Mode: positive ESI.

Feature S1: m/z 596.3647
87.0441 14 C4H7O2+
89.0599 76 C4H9O2+ from *CCOCCO
91.0543 9 C7H7+
93.0700 22 C7H9+
95.0493 6 C6H7O+ from *Oc1ccccc1
109.0650 3
119.0855 3
121.0649 100 C8H9O+ from *CCOc1ccccc1
133.0861 50 C6H13O3+ from *CCOCCOCCO
135.0807 6 C9H11O+
147.0799 9 C10H11O+
165.0549 36 C9H9O3+
165.0913 41 C10H13O2+ from *CCOCCOc1ccccc1
177.1125 14 C8H17O4+ from *CCOCCOCCOCCO
191.1081 4
209.1172 14 C12H17O3+ from *CCOCCOCCOc1ccccc1
447.3470 6
579.3358 5
Call: Likely OCCOCCOCCOCCOCCOCCOCCOCCOCCOCCOCCOc1ccccc1 (C28H50O12, [M+NH4]+). Likely class: Phenol ethers. RT = 429 s.
Ranked candidates for C28H50O12 [M+NH4]+: OCCOCCOCCOCCOCCOCCOCCOCCOCCOCCOCCOc1ccccc1: 76% | not listed: 24%

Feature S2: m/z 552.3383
83.0493 10 C5H7O+
87.0442 17 C4H7O2+
89.0599 85 C4H9O2+ from *CCOCCO
91.0543 17 C7H7+
93.0699 23 C7H9+
119.0857 11 C9H11+
121.0649 100 C8H9O+ from *CCOc1ccccc1
123.0803 12 C8H11O+ from *CCOc1ccccc1
133.0861 67 C6H13O3+ from *CCOCCOCCO
147.0807 12 C10H11O+
165.0550 91 C9H9O3+
165.0915 54 C10H13O2+ from *CCOCCOc1ccccc1
177.1125 22 C8H17O4+ from *CCOCCOCCOCCO
191.1071 10 C12H15O2+
209.1174 12 C12H17O3+ from *CCOCCOCCOc1ccccc1
439.1736 11
447.3469 12
485.1836 13
Call: Likely OCCOCCOCCOCCOCCOCCOCCOCCOCCOCCOc1ccccc1 (C26H46O11, [M+NH4]+). Likely class: Phenol ethers. RT = 425 s.
Ranked candidates for C26H46O11 [M+NH4]+: OCCOCCOCCOCCOCCOCCOCCOCCOCCOCCOc1ccccc1: 70% | not listed: 30%

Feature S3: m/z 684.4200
87.0442 17 C4H7O2+
89.0599 76 C4H9O2+
91.0543 7 C7H7+
93.0700 14 C7H9+
95.0492 3
119.0490 2
121.0649 100 C8H9O+
123.0812 3
131.0702 3
133.0860 39 C6H13O3+
147.0806 10 C10H11O+
165.0549 16 C9H9O3+
165.0912 39 C10H13O2+
175.0974 3
177.1122 15 C8H17O4+
191.1069 6 C12H15O2+
209.1172 17 C12H17O3+
447.3466 6
Call: Tentatively OCCOCCOCCOCCOCCOCCOCCOCCOCCOCCOCCOCCOCCOc1ccccc1 (C32H58O14, [M+NH4]+). Likely class: Phenol ethers. RT = 438 s.
Ranked candidates for C32H58O14 [M+NH4]+: OCCOCCOCCOCCOCCOCCOCCOCCOCCOCCOCCOCCOCCOc1ccccc1: 60% | not listed: 40%

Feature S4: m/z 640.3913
81.0700 3
86.0968 3
87.0443 14 C4H7O2+
89.0599 78 C4H9O2+ from *CCOCCO
91.0541 7 C7H7+
93.0700 23 C7H9+
95.0490 5 C6H7O+ from *Oc1ccccc1
121.0649 100 C8H9O+ from *CCOc1ccccc1
131.0711 4
133.0862 47 C6H13O3+ from *CCOCCOCCO
135.0804 3
147.0809 10 C10H11O+
165.0549 24 C9H9O3+
165.0913 44 C10H13O2+ from *CCOCCOc1ccccc1
173.0967 3
177.1127 16 C8H17O4+ from *CCOCCOCCOCCO
209.1171 17 C12H17O3+ from *CCOCCOCCOc1ccccc1
447.3465 6 C28H47O4+
Call: Likely OCCOCCOCCOCCOCCOCCOCCOCCOCCOCCOCCOCCOc1ccccc1 (C30H54O13, [M+NH4]+). Likely class: Phenol ethers. RT = 434 s.
Ranked candidates for C30H54O13 [M+NH4]+: OCCOCCOCCOCCOCCOCCOCCOCCOCCOCCOCCOCCOc1ccccc1: 74% | not listed: 26%

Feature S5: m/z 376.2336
87.0442 3
89.0599 58 C4H9O2+ from *CCOCCO
91.0544 5 C7H7+
93.0700 17 C7H9+
95.0493 3
99.0441 4
103.0542 3
119.0492 3
119.0856 3
121.0649 100 C8H9O+ from *CCOc1ccccc1
133.0861 38 C6H13O3+ from *CCOCCOCCO
147.0807 7 C10H11O+
165.0551 7 C9H9O3+
165.0913 52 C10H13O2+ from *CCOCCOc1ccccc1
177.1123 9 C8H17O4+ from *CCOCCOCCOCCO
209.1173 14
309.1343 4
359.2072 24 C18H31O7+ (NH3 lost)
Call: Likely OCCOCCOCCOCCOCCOCCOc1ccccc1 (C18H30O7, [M+NH4]+). RT = 395 s.
Ranked candidates for C18H30O7 [M+NH4]+: OCCOCCOCCOCCOCCOCCOc1ccccc1: 77% | not listed: 23%

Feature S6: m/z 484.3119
81.0701 17 C6H9+
93.0701 18 C7H9+
95.0492 13 C6H7O+
99.0440 15 C5H7O2+
105.0700 14 C8H9+
107.0855 14 C8H11+
109.0648 16 C7H9O+
121.1012 15 C9H13+
125.0964 15 C8H13O+
135.0805 16 C9H11O+
229.1434 100 C12H21O4+
311.1272 14
371.1866 15
417.1966 18
431.2052 13
435.2028 18
447.3477 13
449.2210 14
Call: Ion C22H46NO10+, likely [M+NH4]+ of C22H42O10; structure open. A better scan would help confirm this. RT = 474 s

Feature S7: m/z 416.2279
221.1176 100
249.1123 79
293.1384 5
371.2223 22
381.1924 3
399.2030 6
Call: Best ion formula, uncertain: C20H34NO8+. This ion alone may not settle the call. Much of the strong signal is not assigned to this ion. RT = 468 s

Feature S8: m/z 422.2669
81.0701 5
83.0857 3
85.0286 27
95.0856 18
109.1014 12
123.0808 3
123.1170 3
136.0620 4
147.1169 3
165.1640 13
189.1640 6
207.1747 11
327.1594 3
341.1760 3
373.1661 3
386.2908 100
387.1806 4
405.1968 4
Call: Losses from the precursor: HCl to 386.2908. Fragments with one fitting formula: 165.1640 C12H21+, 109.1014 C8H13+, 95.0856 C7H11+, 85.0286 C4H5O2+. RT = 430 s

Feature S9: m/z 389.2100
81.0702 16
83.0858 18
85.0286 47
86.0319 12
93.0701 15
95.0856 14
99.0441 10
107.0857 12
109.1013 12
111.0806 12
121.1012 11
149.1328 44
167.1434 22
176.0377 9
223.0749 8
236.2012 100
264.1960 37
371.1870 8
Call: Tentative formulas, best first: C18H33N2O5S+ 0.10. Fragments with one fitting formula: 167.1434 C11H19O+, 149.1328 C11H17+, 121.1012 C9H13+, 111.0806 C7H11O+, 109.1013 C8H13+, 107.0857 C8H11+, 99.0441 C5H7O2+, 95.0856 C7H11+, 93.0701 C7H9+, 85.0286 C4H5O2+, 83.0858 C6H11+, 81.0702 C6H9+. RT = 465 s

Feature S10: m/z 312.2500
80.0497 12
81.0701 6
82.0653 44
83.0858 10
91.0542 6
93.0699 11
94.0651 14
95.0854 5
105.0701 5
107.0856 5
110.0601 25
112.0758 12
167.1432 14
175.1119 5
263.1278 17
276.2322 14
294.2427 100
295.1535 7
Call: Fragments with one fitting formula: 112.0758 C6H10NO+, 110.0601 C6H8NO+, 105.0701 C8H9+, 94.0651 C6H8N+, 93.0699 C7H9+, 91.0542 C7H7+, 83.0858 C6H11+, 82.0653 C5H8N+, 81.0701 C6H9+, 80.0497 C5H6N+. RT = 499 s

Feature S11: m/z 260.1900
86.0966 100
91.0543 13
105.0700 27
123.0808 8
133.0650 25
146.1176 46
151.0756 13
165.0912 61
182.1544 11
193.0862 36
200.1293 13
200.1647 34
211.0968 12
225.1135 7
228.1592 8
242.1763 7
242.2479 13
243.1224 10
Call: Fragments with one fitting formula: 86.0966 C5H12N+. RT = 403 s

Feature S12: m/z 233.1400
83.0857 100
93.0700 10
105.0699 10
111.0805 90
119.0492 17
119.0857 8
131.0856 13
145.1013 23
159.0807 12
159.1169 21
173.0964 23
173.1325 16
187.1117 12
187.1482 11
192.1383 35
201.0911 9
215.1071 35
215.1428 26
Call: Fragments with one fitting formula: 173.1325 C13H17+, 159.1169 C12H15+, 111.0805 C7H11O+, 83.0857 C6H11+. RT = 472 s

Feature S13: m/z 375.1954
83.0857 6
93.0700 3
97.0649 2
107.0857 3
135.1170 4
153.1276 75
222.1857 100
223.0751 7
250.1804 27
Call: Tentative formulas, best first: C17H31N2O5S+ 0.64. The first would be C17H30N2O5S as [M+H]+. Under C17H31N2O5S+: main product ions: 250.1804 C15H24NO2+, 223.0751 C7H15N2O4S+, 222.1857 C14H24NO+, 153.1276 C10H17O+, 83.0857 C6H11+. RT = 440 s

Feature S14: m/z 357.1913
89.0599 2
95.0494 2
95.0855 3
107.0858 2
113.0234 3 C5H5O3+
123.0441 3 C7H7O2+
133.1013 2
151.0392 3 C8H7O3+
151.1120 3 C10H15O+
179.1068 6 C11H15O2+
207.1018 14 C12H15O3+
225.1116 4 C12H17O4+
251.1279 68 C14H19O4+
254.2117 4
269.1383 10 C14H21O5+ (C4H8O2 lost)
295.1540 8 C16H23O5+ (C2H6O2 lost)
313.1646 11 C16H25O6+ (C2H4O lost)
357.1915 100 C18H29O7+ (precursor)
Call: Best ion formula, uncertain: C18H29O7+. This ion alone may not settle the call. RT = 407 s

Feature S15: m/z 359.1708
81.0702 15 C6H9+
83.0494 29 C5H7O+
93.0701 16 C7H9+
95.0857 17 C7H11+
97.0650 21 C6H9O+
111.0443 100 C6H7O2+
115.0756 45 C6H11O2+
119.0857 20 C9H11+
129.0548 59 C6H9O3+
135.0807 12 C9H11O+
137.0964 24 C9H13O+
143.0707 30 C7H11O3+
147.0806 12 C10H11O+
161.0813 27 C7H13O4+
165.0914 16 C10H13O2+
233.1173 11 C14H17O3+
249.1123 13 C14H17O4+
309.1335 19 C16H21O6+ (CH6O2 lost)
Call: Ion C17H27O8+, likely [M+H]+ of C17H26O8; structure open. RT = 439 s

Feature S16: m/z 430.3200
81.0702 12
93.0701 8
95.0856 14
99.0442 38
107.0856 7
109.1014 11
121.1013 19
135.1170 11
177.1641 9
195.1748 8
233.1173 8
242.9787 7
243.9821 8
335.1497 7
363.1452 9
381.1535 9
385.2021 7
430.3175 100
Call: Fragments with one fitting formula: 135.1170 C10H15+, 121.1013 C9H13+, 109.1014 C8H13+, 107.0856 C8H11+, 99.0442 C5H7O2+, 95.0856 C7H11+, 93.0701 C7H9+, 81.0702 C6H9+. RT = 435 s

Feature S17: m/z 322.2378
83.0494 2 C5H7O+
97.1013 3 C7H13+
101.0599 11 C5H9O2+
107.0857 2 C8H11+
125.0962 6 C8H13O+
135.0806 2 C9H11O+
177.0915 2 C11H13O2+
203.1278 4
213.1125 2
233.1539 3 C15H21O2+ (C4H11NO lost)
240.1246 4
262.1450 4
273.1332 2
287.1446 5
290.1416 2
290.2113 17 C18H28NO2+ (CH4O lost)
305.1749 4
322.2382 100 C19H32NO3+ (precursor)
Call: Ion C19H32NO3+, likely [M+H]+ of C19H31NO3; structure open. RT = 464 s

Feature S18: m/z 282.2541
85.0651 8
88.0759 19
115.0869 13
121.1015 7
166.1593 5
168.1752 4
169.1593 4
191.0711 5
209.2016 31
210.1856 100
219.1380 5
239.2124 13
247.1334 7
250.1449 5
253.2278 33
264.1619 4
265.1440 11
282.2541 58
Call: Tentative formulas, best first: C16H32N3O+ 0.44. Fragments with one fitting formula: 121.1015 C9H13+, 115.0869 C5H11N2O+, 88.0759 C4H10NO+, 85.0651 C5H9O+. RT = 439 s

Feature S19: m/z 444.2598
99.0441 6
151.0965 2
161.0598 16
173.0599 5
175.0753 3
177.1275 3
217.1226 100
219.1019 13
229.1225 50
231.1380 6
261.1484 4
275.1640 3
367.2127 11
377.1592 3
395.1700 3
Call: Tentative formulas, best first: C22H38NO8+ 0.71. The first would be C22H34O8 as [M+NH4]+. Under C22H38NO8+: main product ions: 367.2127 C20H31O6+, 231.1380 C15H19O2+, 229.1225 C15H17O2+, 219.1019 C13H15O3+, 217.1226 C14H17O2+, 173.0599 C11H9O2+, 161.0598 C10H9O2+, 99.0441 C5H7O2+. RT = 494 s

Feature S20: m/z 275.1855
81.0700 29 C6H9+
85.1014 31 C6H13+
93.0701 26 C7H9+
95.0857 34 C7H11+
101.0599 32 C5H9O2+
105.0697 28 C8H9+
109.0648 29 C7H9O+
111.0441 31 C6H7O2+
113.0962 38 C7H13O+
119.0857 33 C9H11+
129.0545 30 C6H9O3+
193.1587 83 C13H21O+ (CH6O4 lost)
215.1061 35
215.1424 27
221.1539 100 C14H21O2+ (3 H2O lost)
229.1223 27
239.1640 62 C14H23O3+ (2 H2O lost)
257.1157 25
Call: Ion C14H27O5+, likely [M+H]+ of C14H26O5; structure open. RT = 394 s

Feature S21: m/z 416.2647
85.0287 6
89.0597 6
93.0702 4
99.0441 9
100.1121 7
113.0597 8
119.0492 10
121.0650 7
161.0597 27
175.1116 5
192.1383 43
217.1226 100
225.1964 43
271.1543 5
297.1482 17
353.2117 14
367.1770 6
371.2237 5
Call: Fragments with one fitting formula: 121.0650 C8H9O+, 113.0597 C6H9O2+, 100.1121 C6H14N+, 99.0441 C5H7O2+, 89.0597 C4H9O2+, 85.0287 C4H5O2+. RT = 508 s

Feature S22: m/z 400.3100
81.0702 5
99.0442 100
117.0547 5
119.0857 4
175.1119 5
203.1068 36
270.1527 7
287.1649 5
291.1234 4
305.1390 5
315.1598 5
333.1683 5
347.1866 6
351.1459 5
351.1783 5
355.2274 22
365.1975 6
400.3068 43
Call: Fragments with one fitting formula: 117.0547 C5H9O3+, 99.0442 C5H7O2+. RT = 491 s

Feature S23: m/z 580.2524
88.0394 10 C3H6NO2+
93.0699 10 C7H9+
95.0857 7 C7H11+
119.0857 9 C9H11+
135.0807 8 C9H11O+
137.0599 22 C8H9O2+
159.1171 7 C12H15+
161.1330 8 C12H17+
171.1171 7 C13H15+
173.1326 10 C13H17+
201.1280 7 C14H17O+
239.1809 7
267.1746 8 C19H23O+
285.1839 14
303.1953 100 C19H27O3+
377.2326 45 C22H33O5+
390.2294 7
457.1985 22 C22H34O8P+
Call: Best ion formula, uncertain: C25H43NO12P+. RT = 433 s

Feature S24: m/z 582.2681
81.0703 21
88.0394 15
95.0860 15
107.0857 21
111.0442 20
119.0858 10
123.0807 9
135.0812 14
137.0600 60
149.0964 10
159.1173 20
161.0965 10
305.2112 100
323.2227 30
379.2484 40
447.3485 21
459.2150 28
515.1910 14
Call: Tentative formulas, best first: C25H45NO12P+ 0.37; C30H41NNaO9+ 0.19. Fragments with one fitting formula: 159.1173 C12H15+, 149.0964 C10H13O+, 137.0600 C8H9O2+, 123.0807 C8H11O+, 119.0858 C9H11+, 111.0442 C6H7O2+, 107.0857 C8H11+, 95.0860 C7H11+, 88.0394 C3H6NO2+, 81.0703 C6H9+. RT = 456 s

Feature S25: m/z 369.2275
81.0700 24 C6H9+
93.0700 27 C7H9+
95.0856 26 C7H11+
107.0854 32 C8H11+
109.0647 26 C7H9O+
119.0858 30 C9H11+
121.1011 23 C9H13+
125.0599 23 C7H9O2+
133.1015 23 C10H13+
137.0599 100 C8H9O2+
143.0857 22 C11H11+
157.1018 24 C12H13+
159.1170 23 C12H15+
161.0959 27 C11H13O+
171.1164 22 C13H15+
203.1072 24
277.1797 68 C17H25O3+ (C3H8O3 lost)
295.1920 28
Call: Best ion formula, uncertain: C20H33O6+. RT = 490 s

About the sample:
Source given for the study: environmental samples
Mass spectrometer: Q Exactive
Preparation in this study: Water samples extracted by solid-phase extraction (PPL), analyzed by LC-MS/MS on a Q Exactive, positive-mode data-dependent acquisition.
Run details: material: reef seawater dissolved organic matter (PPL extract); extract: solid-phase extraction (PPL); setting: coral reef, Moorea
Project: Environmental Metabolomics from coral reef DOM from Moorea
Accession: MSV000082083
